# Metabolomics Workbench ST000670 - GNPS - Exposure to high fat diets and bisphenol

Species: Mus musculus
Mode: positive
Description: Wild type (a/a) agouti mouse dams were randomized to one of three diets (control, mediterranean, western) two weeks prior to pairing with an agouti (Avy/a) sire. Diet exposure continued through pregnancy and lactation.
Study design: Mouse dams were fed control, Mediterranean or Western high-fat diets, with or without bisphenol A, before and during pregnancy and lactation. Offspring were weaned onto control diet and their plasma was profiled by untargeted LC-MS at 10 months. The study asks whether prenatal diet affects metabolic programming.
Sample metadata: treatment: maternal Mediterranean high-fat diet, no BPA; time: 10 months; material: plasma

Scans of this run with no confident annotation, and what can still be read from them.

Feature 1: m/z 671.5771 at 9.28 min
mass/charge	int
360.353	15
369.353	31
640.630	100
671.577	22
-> Ion formula C47H75O2+; adduct and structure open. Much of the strong signal is not assigned to this ion.

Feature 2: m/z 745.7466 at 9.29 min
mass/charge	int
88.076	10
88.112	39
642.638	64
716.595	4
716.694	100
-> By mass alone: 88.112 C5H14N+, 88.076 C4H10NO+. No formula scored well. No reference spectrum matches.

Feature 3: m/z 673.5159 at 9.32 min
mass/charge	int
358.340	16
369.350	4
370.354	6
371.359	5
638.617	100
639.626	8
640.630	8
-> Likely inorganic or metal-containing ion. (p = 0.80)

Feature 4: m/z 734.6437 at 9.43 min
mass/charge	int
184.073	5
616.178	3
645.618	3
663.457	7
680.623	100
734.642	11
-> Ion formula probably C49H84NO3+. A better scan would help confirm this. Much of the strong signal is not assigned to this ion.

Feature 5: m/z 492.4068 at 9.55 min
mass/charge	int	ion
102.128	100	C6H16N+
475.293	6
478.387	64	C29H52NO4+ (CH2 lost)
492.407	20	C30H54NO4+ precursor
-> Ion formula probably C30H54NO4+. (p = 0.50)

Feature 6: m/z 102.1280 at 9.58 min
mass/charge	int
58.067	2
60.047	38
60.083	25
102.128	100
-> Ion formula probably C6H16N+.

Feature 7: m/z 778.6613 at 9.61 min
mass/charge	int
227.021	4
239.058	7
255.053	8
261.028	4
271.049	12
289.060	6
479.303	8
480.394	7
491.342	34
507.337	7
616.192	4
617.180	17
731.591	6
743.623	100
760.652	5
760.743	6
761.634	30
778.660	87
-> Neutral losses: NH3 to 761.634, H2O + NH3 to 743.623. No formula scored well. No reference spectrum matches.

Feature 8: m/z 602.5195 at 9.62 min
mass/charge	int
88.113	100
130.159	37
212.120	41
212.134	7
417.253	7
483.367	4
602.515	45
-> By mass alone: 130.159 C8H20N+, 88.113 C5H14N+. No formula scored well. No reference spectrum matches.

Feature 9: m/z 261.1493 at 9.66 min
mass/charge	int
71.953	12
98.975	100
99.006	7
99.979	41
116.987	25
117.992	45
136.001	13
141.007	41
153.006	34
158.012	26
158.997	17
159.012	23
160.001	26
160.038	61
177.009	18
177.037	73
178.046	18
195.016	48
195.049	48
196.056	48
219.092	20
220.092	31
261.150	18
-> Ion formula C16H21O3+; adduct and structure open. Another ion of the same compound would help confirm this. Much of the strong signal is not assigned to this ion.

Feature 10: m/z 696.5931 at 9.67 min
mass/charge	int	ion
149.023	10	C8H5O3+
199.076	22	C13H11O2+
241.086	45	C15H13O3+
255.140	14	C17H19O2+
297.149	33	C19H21O3+
297.169	3
353.211	38	C23H29O3+
391.285	18	C24H39O4+
436.343	22	C26H46NO4+
436.367	6
511.378	21	C33H51O4+ (C12H27N lost)
567.443	40	C37H59O4+ (C8H19N lost)
581.545	36
623.506	100	C41H67O4+ (C4H11N lost)
679.568	26	C45H75O4+ (NH3 lost)
696.589	39	C45H78NO4+ precursor
-> Ion formula probably C45H78NO4+. (p = 0.77)

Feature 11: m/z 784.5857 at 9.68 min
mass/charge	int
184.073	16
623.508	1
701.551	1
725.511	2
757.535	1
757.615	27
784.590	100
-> Ion formula probably C44H83NO8P+.

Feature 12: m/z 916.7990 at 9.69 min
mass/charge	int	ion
184.073	5
571.474	5	C37H63O4+
577.520	6	C37H69O4+
595.471	6
597.490	4
599.505	5	C39H67O4+
601.519	17	C39H69O4+
603.535	16	C39H71O4+
605.544	4
615.500	7	C39H67O5+
617.515	38	C39H69O5+
619.529	14	C39H71O5+
621.490	4
757.625	2
784.590	65
881.762	8	C57H101O6+ (H2O + NH3 lost)
899.768	25	C57H103O7+ (NH3 lost)
916.793	100	C57H106NO7+ precursor
-> Ion formula C57H106NO7+; adduct and structure open. Likely class: Glycerolipids. (p = 0.99)

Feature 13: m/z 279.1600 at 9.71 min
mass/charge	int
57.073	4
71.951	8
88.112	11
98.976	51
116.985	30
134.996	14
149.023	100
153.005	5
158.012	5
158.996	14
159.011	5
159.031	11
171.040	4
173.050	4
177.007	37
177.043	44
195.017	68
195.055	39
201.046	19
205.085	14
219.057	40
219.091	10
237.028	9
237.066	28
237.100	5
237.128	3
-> Ion formula C16H23O4+; adduct and structure open. May be an in-source fragment. Much of the strong signal is not assigned to this ion.

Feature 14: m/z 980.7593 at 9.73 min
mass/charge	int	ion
291.233	11
575.503	7
577.520	11
591.500	10
617.517	10
623.505	3
655.497	11
790.697	5
873.749	6
890.728	37
890.784	31
963.733	100	C58H100NaO9+ (NH3 lost)
980.761	30	C58H103NNaO9+ precursor
-> Ion formula probably C58H103NNaO9+. Another ion of the same compound would help confirm this. (p = 0.57)

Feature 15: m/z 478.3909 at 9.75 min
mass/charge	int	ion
88.113	100	C5H14N+
149.024	53	C8H5O3+
167.032	5
391.287	11	C24H39O4+ (C5H13N lost)
478.390	27	C29H52NO4+ precursor
-> Ion formula probably C29H52NO4+. (p = 0.83)
